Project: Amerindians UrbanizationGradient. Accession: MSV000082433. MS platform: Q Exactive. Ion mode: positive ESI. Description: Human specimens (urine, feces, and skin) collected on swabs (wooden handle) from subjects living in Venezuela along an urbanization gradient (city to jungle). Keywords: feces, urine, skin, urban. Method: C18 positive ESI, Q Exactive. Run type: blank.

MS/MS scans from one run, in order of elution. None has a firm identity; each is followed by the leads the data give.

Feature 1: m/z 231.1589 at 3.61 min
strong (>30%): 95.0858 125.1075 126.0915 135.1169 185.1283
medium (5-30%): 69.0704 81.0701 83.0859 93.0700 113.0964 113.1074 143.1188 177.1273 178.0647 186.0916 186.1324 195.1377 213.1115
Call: Neutral losses: 2 H2O to 195.1377, 3 H2O to 177.1273. Low-mass fragments fit 125.1075 C7H13N2+, 113.1074 C6H13N2+, 113.0964 C7H13O+, 95.0858 C7H11+, 83.0859 C6H11+, 81.0701 C6H9+, 69.0704 C5H9+.

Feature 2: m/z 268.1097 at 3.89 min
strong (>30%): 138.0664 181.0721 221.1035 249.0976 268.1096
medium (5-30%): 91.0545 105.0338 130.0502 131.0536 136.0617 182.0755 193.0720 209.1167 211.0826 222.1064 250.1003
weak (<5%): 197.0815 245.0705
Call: Low-mass fragments fit 138.0664 C6H8N3O+, 91.0545 C7H7+.

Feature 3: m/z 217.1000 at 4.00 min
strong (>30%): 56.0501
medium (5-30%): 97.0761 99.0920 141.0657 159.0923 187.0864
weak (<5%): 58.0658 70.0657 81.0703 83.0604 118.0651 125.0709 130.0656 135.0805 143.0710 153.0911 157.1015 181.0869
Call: Low-mass fragments fit 141.0657 C6H9N2O2+, 99.0920 C5H11N2+, 97.0761 C5H9N2+, 56.0501 C3H6N+. Ranked ion formulas (unconfirmed): C9H17N2O2S+ (score 0.18, explains 81%).

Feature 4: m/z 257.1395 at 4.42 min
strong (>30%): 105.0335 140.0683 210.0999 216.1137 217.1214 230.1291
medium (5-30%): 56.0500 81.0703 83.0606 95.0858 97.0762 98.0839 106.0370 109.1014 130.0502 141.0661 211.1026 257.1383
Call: Neutral losses: HCN to 230.1291, C6H10O5 to 95.0858. Low-mass fragments fit 109.1014 C8H13+, 97.0762 C5H9N2+, 95.0858 C7H11+, 83.0606 C4H7N2+, 81.0703 C6H9+, 56.0500 C3H6N+.

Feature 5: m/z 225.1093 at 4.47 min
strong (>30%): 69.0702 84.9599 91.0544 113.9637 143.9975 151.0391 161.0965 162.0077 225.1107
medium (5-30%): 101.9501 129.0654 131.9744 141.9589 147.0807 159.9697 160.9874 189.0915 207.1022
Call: Low-mass fragments fit 69.0702 C5H9+.

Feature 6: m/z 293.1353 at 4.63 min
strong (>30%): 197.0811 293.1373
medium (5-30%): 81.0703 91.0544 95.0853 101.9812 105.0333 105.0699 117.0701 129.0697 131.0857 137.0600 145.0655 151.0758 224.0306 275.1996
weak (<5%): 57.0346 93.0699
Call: Low-mass fragments fit 131.0857 C10H11+, 129.0697 C10H9+, 117.0701 C9H9+, 105.0699 C8H9+, 95.0853 C7H11+, 91.0544 C7H7+, 81.0703 C6H9+. Ranked ion formulas (unconfirmed): C11H21N2O7+ (score 0.43, explains 84%).

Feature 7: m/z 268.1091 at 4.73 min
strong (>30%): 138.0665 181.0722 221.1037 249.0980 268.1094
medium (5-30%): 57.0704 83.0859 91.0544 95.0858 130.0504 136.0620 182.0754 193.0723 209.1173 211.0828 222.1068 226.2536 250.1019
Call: Low-mass fragments fit 136.0620 C5H6N5+, 95.0858 C7H11+, 91.0544 C7H7+, 83.0859 C6H11+, 57.0704 C4H9+.

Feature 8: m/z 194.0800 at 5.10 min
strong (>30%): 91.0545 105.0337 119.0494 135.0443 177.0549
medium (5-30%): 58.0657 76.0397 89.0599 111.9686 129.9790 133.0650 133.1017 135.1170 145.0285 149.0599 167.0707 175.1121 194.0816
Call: Low-mass fragments fit 91.0545 C7H7+, 89.0599 C4H9O2+, 76.0397 C2H6NO2+, 58.0657 C3H8N+.

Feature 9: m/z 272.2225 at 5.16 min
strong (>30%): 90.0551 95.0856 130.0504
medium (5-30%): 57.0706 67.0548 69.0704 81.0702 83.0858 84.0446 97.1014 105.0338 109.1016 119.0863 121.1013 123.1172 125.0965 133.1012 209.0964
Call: Ion C15H30NO3+, likely [M+H]+ of C15H29NO3; structure open. Class: Carboxylic acids and derivatives.
Structure candidates for C15H29NO3 [M+H]+, most likely first: 2-(dodecanoylamino)propanoic acid, CCCCCCCCCCCC(=O)NC(C)C(=O)O, p=0.21 | other, p=0.79
Fragment ions: 57.0706 C4H9+ | 67.0548 C5H7+ | 69.0704 C5H9+ | 81.0702 C6H9+ | 83.0858 C6H11+ | 84.0446 C4H6NO+ | 90.0551 C3H8NO2+ | 95.0856 C7H11+ | 97.1014 C7H13+ | 105.0338 C7H5O+ | 109.1016 C8H13+ | 119.0863 C9H11+ | 121.1013 C9H13+ | 123.1172 C9H15+ | 125.0965 C8H13O+ | 130.0504 C5H8NO3+ | 133.1012 C10H13+

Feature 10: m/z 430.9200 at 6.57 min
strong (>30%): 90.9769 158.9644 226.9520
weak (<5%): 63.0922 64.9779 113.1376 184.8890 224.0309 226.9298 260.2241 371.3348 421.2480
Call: Reads as inorganic or metal-containing ion.

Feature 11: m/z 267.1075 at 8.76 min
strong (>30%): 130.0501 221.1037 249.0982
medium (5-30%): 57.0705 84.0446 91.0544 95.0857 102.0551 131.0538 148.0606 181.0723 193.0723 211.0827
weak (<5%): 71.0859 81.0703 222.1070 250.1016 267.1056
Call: Tentatively 1-(3-carboxypropyl)-3,7-dimethylxanthine, Cn1cnc2c1c(=O)n(CCCC(=O)O)c(=O)n2C (C11H14N4O4, [M+H]+). Class: Imidazopyrimidines.
Structure candidates for C11H14N4O4 [M+H]+, most likely first: 1-(3-carboxypropyl)-3,7-dimethylxanthine, Cn1cnc2c1c(=O)n(CCCC(=O)O)c(=O)n2C, p=0.56 | other, p=0.44
Fragment ions: 57.0705 C4H9+ | 71.0859 C5H11+ | 84.0446 C4H6NO+ | 91.0544 C7H7+ | 95.0857 C7H11+ | 102.0551 C4H8NO2+ | 130.0501 C5H8NO3+ | 148.0606 C5H10NO4+ | 181.0723 C7H9N4O2+ (C4H6O2 lost) | 193.0723 C8H9N4O2+ (C3H6O2 lost) | 211.0827 C8H11N4O3+ (C3H4O lost) | 221.1037 C10H13N4O2+ (CH2O2 lost) | 249.0982 C11H13N4O3+ (H2O lost)

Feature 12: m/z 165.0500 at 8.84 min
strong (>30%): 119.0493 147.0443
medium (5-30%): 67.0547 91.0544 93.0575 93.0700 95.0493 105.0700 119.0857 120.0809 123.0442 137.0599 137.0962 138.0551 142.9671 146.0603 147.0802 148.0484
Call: Low-mass fragments fit 105.0700 C8H9+, 91.0544 C7H7+.
